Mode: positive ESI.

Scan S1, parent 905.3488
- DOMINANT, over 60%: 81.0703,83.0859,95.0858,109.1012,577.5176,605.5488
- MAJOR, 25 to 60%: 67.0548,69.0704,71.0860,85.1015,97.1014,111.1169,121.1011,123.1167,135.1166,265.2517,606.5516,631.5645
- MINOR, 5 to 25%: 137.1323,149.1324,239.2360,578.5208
No formula scored well. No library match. The spectrum may be mixed. Retention 1270 s. Energy setting: 30.

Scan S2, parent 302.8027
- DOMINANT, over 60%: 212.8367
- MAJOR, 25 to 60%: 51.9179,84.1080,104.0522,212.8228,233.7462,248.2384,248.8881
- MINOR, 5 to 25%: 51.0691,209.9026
Reads as inorganic or metal-containing ion. Estimated probability 0.65. The spectrum may be mixed. Retention 1270 s. Energy setting: 30.

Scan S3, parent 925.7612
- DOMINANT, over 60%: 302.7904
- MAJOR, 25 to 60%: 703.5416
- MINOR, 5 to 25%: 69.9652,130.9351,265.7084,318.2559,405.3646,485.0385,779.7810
Best ion formula, uncertain: C57H106KO6+. This ion alone may not settle the call. Some main peaks are unassigned, so the spectrum may be mixed. Retention 1270 s. Energy setting: 30.

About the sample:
Mass spectrometer: Thermo Q Exactive HF-X Orbitrap
Preparation in this study: Cells treated 24 h, MTBE/methanol lipid extraction with SPLASH LIPIDOMIX internal standard; reversed phase C30 LC, Q Exactive HF-X, polarity switching, MS 200-1400 m/z.
Method: data-dependent MS2, positive mode
Run type: pooled QC
Sample metadata: chromatography: Reversed phase; Thermo Accucore C30 (150 x 2.1mm,2.6um); material: Hep3B Cells
Title: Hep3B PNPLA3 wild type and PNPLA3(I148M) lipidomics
